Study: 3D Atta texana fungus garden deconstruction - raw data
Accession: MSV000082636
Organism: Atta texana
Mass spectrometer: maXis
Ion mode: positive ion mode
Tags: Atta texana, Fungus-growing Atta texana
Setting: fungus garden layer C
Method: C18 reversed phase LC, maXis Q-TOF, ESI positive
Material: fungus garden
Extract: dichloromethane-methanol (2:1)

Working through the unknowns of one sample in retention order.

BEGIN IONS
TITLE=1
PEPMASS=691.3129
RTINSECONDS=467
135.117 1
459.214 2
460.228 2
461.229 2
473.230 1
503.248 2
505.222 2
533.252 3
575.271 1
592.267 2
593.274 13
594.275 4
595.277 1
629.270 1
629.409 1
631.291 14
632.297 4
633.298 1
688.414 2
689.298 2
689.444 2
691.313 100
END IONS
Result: Precursor loses C2H4O2 to 631.291. Small ions: 135.117 C10H15+.

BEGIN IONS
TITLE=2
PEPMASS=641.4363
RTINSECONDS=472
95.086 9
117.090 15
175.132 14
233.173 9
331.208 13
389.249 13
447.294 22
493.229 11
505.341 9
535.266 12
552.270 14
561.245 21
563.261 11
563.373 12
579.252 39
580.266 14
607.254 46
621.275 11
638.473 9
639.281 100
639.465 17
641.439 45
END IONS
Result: Small ions: 95.086 C7H11+.

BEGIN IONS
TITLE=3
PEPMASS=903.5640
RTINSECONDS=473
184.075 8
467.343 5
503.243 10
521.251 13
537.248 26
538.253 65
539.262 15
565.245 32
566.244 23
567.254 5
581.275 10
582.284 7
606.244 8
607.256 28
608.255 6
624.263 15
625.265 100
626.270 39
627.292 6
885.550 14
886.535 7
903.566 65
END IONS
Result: Tentative composition C55H75N4O7+. A better scan would help confirm this. Confidence 0.79.
Structure candidates for C55H74N4O7 [M+H]+, most likely first: C=Cc1c(C)c2cc3nc(c4c5nc(cc6[nH]c(cc1[nH]2)c(C)c6CC)C(C)=C5C(=O)OC4(O)C(=O)OC)C(CCC(=O)OCC=C(C)CCCC(C)CCCC(C)CCCC(C)C)C3C 10% | C=Cc1c(C)c2cc3nc(c4c5nc(cc6[nH]c(cc1[nH]2)c(C)c6CC)C(C)=C5C1(O)OOC41C(=O)OC)C(CCC(=O)OCC=C(C)CCCC(C)CCCC(C)CCCC(C)C)C3C 5% | none of these 85%
Fragment ions: m/z 184.075 C12H10NO+ | m/z 521.251 C31H37O7+ | m/z 537.248 C32H33N4O4+ | m/z 538.253 C29H36N3O7+ | m/z 539.262 C29H37N3O7+• | m/z 565.245 C33H33N4O5+ | m/z 581.275 C34H37N4O5+ | m/z 582.284 C36H40NO6+ | m/z 607.256 C35H35N4O6+ | m/z 625.265 C35H37N4O7+ | m/z 885.550 C55H73N4O6+ (H2O lost) | m/z 886.535 C55H72N3O7+ (NH3 lost) | m/z 903.566 precursor

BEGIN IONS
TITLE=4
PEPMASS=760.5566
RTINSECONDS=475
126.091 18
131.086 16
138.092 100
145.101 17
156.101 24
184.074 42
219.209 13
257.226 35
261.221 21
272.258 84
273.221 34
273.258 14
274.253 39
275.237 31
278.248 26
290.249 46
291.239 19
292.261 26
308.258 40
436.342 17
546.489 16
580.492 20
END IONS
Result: Precursor loses C6H12O6 to 580.492. Small ions: 145.101 C11H13+, 138.092 C8H12NO+, 131.086 C10H11+.

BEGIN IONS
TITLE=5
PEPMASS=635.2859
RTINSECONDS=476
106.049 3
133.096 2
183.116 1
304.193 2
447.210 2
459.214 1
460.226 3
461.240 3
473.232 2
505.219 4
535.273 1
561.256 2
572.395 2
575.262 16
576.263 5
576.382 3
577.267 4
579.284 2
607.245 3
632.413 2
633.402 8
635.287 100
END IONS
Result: Tentative composition C37H39N4O6+. A better scan would help confirm this.

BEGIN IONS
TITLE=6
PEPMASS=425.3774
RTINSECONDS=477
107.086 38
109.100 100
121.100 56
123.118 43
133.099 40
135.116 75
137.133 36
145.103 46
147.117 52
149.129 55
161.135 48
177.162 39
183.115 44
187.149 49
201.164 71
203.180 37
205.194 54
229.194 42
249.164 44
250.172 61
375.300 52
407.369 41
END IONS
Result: Ion formula C30H49O+; adduct and structure open.

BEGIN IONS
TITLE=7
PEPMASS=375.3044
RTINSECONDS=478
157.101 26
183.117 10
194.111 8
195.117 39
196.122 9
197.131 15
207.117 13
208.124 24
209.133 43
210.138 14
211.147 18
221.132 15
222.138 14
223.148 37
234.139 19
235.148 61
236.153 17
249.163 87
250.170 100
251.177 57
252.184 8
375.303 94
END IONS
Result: Tentative composition C28H39+. A better scan would help confirm this. Confidence 0.76.
Fragment ions: m/z 157.101 C12H13+ | m/z 183.117 C14H15+ | m/z 195.117 C15H15+ | m/z 197.131 C15H17+ | m/z 207.117 C16H15+ | m/z 208.124 C16H16+• | m/z 209.133 C16H17+ | m/z 211.147 C16H19+ | m/z 221.132 C17H17+ | m/z 223.148 C17H19+ | m/z 234.139 C18H18+• | m/z 235.148 C18H19+ | m/z 249.163 C19H21+ | m/z 250.170 C19H22+• | m/z 375.303 precursor

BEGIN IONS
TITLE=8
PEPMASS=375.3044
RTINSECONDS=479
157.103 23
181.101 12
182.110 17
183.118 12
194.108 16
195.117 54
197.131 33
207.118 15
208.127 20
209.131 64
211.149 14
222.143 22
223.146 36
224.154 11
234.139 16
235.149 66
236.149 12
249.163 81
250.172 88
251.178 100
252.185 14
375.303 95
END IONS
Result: Tentative composition C28H39+. A better scan would help confirm this. Confidence 0.76.
Fragment ions: m/z 181.101 C14H13+ | m/z 194.108 C15H14+• | m/z 195.117 C15H15+ | m/z 197.131 C15H17+ | m/z 207.118 C16H15+ | m/z 209.131 C16H17+ | m/z 211.149 C16H19+ | m/z 234.139 C18H18+• | m/z 235.149 C18H19+ | m/z 249.163 C19H21+ | m/z 250.172 C19H22+• | m/z 251.178 C19H23+ | m/z 375.303 precursor

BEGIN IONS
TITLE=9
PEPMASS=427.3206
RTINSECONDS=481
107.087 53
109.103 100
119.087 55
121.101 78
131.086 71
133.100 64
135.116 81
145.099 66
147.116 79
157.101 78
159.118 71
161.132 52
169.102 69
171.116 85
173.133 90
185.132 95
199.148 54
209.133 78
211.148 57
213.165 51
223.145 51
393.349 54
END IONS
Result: Tentative composition C28H43O3+. Confidence 0.86.
Fragment ions: m/z 121.101 C9H13+ | m/z 131.086 C10H11+ | m/z 133.100 C10H13+ | m/z 135.116 C10H15+ | m/z 147.116 C11H15+ | m/z 157.101 C12H13+ | m/z 161.132 C12H17+ | m/z 169.102 C13H13+ | m/z 171.116 C13H15+ | m/z 173.133 C13H17+ | m/z 185.132 C14H17+ | m/z 199.148 C15H19+ | m/z 209.133 C16H17+ | m/z 211.148 C16H19+ | m/z 213.165 C16H21+

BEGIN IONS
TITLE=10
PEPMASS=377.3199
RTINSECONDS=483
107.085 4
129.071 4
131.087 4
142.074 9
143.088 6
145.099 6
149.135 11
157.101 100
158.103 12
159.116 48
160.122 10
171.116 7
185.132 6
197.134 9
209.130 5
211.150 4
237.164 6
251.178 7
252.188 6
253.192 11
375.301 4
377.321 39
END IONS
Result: Ion formula C28H41+; adduct and structure open. A better scan would help confirm this. Confidence 0.90.
Fragment ions: m/z 157.101 C12H13+ | m/z 159.116 C12H15+ | m/z 171.116 C13H15+ | m/z 185.132 C14H17+ | m/z 237.164 C18H21+ | m/z 251.178 C19H23+ | m/z 377.321 precursor

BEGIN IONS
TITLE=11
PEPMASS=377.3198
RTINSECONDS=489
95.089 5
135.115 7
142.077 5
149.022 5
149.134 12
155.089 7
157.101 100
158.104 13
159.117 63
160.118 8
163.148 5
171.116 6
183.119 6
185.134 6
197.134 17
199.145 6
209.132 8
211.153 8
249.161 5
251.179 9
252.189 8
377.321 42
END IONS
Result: Ion formula C28H41+; adduct and structure open. A better scan would help confirm this. Confidence 0.90.
Fragment ions: m/z 157.101 C12H13+ | m/z 159.117 C12H15+ | m/z 163.148 C12H19+ | m/z 171.116 C13H15+ | m/z 209.132 C16H17+ | m/z 251.179 C19H23+ | m/z 377.321 precursor

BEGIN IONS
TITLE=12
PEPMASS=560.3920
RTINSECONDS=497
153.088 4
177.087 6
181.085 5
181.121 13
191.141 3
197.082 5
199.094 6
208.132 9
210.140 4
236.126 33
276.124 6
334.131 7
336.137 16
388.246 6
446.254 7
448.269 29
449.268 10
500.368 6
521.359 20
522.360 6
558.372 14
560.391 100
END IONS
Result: Tentative composition C31H55NNaO6+. A better scan would help confirm this.

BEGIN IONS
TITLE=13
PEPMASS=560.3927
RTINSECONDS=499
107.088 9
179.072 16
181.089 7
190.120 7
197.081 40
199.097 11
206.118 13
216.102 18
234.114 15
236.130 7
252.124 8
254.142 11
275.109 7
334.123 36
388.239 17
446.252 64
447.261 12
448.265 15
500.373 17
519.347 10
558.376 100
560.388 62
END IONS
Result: Tentative composition C31H55NNaO6+. A better scan would help confirm this.

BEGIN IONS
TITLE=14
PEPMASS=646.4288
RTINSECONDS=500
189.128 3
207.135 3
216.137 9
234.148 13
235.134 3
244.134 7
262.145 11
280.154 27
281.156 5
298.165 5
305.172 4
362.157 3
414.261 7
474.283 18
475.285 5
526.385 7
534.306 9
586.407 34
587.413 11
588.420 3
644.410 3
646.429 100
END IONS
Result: Likely formula C35H61NO8 ([M+Na]+, ion C35H61NNaO8+). Confidence 0.73.
Fragment ions: m/z 189.128 C13H17O+ | m/z 207.135 C11H20NaO2+ | m/z 216.137 C12H19NNaO+ | m/z 234.148 C14H20NO2+ | m/z 244.134 C15H18NO2+ | m/z 262.145 C15H20NO3+ | m/z 280.154 C15H22NO4+ | m/z 298.165 C15H24NO5+ | m/z 305.172 C16H26NaO4+ | m/z 362.157 C17H25NNaO6+ | m/z 414.261 C23H37NNaO4+ | m/z 474.283 C25H41NNaO6+ | m/z 526.385 C31H53NNaO4+ | m/z 534.306 C27H45NNaO8+ | m/z 586.407 C33H57NNaO6+ (C2H4O2 lost) | m/z 646.429 precursor

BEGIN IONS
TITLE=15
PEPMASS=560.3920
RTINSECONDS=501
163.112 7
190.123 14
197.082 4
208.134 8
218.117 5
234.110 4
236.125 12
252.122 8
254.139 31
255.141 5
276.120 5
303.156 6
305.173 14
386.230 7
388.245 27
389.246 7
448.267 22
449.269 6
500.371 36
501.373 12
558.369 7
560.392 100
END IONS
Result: Likely formula C31H55NO6 ([M+Na]+, ion C31H55NNaO6+). Confidence 0.84.
Fragment ions: m/z 163.112 C11H15O+ | m/z 190.123 C12H16NO+ | m/z 208.134 C12H18NO2+ | m/z 218.117 C13H16NO2+ | m/z 234.110 C11H17NNaO3+ | m/z 236.125 C11H19NNaO3+ | m/z 254.139 C13H20NO4+ | m/z 276.120 C13H19NNaO4+ | m/z 303.156 C16H24NaO4+ | m/z 305.173 C16H26NaO4+ | m/z 386.230 C21H33NNaO4+ | m/z 388.245 C21H35NNaO4+ | m/z 448.267 C23H39NNaO6+ | m/z 500.371 C29H51NNaO4+ (C2H4O2 lost) | m/z 560.392 precursor

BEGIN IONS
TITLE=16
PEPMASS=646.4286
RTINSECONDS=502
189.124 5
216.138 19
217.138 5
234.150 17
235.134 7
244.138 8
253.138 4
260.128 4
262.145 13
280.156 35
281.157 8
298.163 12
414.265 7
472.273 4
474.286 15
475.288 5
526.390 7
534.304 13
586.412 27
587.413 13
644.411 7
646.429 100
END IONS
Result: Tentative composition C35H61NNaO8+. A better scan would help confirm this.

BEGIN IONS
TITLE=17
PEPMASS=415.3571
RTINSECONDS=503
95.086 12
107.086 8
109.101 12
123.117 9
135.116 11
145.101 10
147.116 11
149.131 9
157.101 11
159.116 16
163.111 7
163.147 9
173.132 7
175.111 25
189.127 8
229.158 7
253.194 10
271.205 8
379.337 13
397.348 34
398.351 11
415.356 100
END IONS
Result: Likely formula C28H46O2 ([M+H]+, ion C28H47O2+). Class: Steroids and steroid derivatives. Confidence 0.83.
Structure candidates for C28H46O2 [M+H]+, most likely first: CC(C)C(C)CCC(C)C1CCC2C3C(C=O)=C4CC(O)CCC4(C)C3CCC12C 17% | 7-Ketocampesterol, CC(C)C(C)CCC(C)C1CCC2C3C(=O)C=C4CC(O)CCC4(C)C3CCC12C 12% | CCC(CCCC1CCC2C3C(=O)C=C4CC(O)CCC4(C)C3CCC12C)C(C)C 3% | none of these 68%
Fragment ions: m/z 95.086 C7H11+ | m/z 107.086 C8H11+ | m/z 109.101 C8H13+ | m/z 123.117 C9H15+ | m/z 135.116 C10H15+ | m/z 145.101 C11H13+ | m/z 157.101 C12H13+ | m/z 163.111 C11H15O+ | m/z 173.132 C13H17+ | m/z 175.111 C12H15O+ | m/z 189.127 C13H17O+ | m/z 229.158 C16H21O+ | m/z 271.205 C19H27O+ | m/z 379.337 C28H43+ (2 H2O lost) | m/z 397.348 C28H45O+ (H2O lost) | m/z 415.356 precursor

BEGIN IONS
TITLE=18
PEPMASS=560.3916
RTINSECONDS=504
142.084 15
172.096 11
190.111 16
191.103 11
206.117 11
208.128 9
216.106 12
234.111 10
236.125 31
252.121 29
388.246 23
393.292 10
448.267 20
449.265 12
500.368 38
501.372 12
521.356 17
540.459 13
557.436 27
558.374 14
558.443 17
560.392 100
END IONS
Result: Tentative composition C31H55NNaO6+. A better scan would help confirm this.

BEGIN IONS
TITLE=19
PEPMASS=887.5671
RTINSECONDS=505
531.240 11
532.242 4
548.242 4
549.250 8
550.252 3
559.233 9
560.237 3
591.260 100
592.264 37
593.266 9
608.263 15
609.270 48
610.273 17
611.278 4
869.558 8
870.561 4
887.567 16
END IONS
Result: Tentative composition C55H75N4O6+. This ion alone may not settle the call. Confidence 0.60.
Fragment ions: m/z 531.240 C33H31N4O3+ | m/z 549.250 C33H33N4O4+ | m/z 559.233 C34H31N4O4+ | m/z 591.260 C35H35N4O5+ | m/z 608.263 C35H36N4O6+• | m/z 609.270 C35H37N4O6+ | m/z 869.558 C55H73N4O5+ (H2O lost) | m/z 887.567 precursor

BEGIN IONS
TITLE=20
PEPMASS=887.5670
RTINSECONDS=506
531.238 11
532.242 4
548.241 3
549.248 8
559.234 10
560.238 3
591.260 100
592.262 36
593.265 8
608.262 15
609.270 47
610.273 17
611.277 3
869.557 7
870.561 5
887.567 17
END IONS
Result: Tentative composition C55H75N4O6+. This ion alone may not settle the call. Confidence 0.56.
Fragment ions: m/z 531.238 C33H31N4O3+ | m/z 549.248 C33H33N4O4+ | m/z 559.234 C34H31N4O4+ | m/z 591.260 C35H35N4O5+ | m/z 608.262 C35H36N4O6+• | m/z 609.270 C35H37N4O6+ | m/z 869.557 C55H73N4O5+ (H2O lost) | m/z 887.567 precursor

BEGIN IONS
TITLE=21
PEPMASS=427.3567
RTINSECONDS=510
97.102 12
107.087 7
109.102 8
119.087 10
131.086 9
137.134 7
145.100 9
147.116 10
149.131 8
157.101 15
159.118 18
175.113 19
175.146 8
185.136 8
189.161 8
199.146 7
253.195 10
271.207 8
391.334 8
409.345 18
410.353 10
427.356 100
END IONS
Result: Ion formula C29H47O2+; adduct and structure open. A better scan would help confirm this.

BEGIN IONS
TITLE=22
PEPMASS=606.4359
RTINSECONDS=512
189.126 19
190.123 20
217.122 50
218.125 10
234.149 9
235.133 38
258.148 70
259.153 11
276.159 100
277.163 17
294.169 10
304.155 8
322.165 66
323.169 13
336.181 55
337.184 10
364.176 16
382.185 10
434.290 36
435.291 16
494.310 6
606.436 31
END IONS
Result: Tentative composition C35H60NO7+. A better scan would help confirm this. Confidence 0.70.
Fragment ions: m/z 190.123 C12H16NO+ | m/z 217.122 C14H17O2+ | m/z 234.149 C14H20NO2+ | m/z 235.133 C14H19O3+ | m/z 258.148 C16H20NO2+ | m/z 276.159 C16H22NO3+ | m/z 294.169 C16H24NO4+ | m/z 304.155 C17H22NO4+ | m/z 322.165 C17H24NO5+ | m/z 336.181 C18H26NO5+ | m/z 364.176 C19H26NO6+ | m/z 382.185 C19H28NO7+ | m/z 434.290 C25H40NO5+ | m/z 494.310 C27H44NO7+ | m/z 606.436 precursor
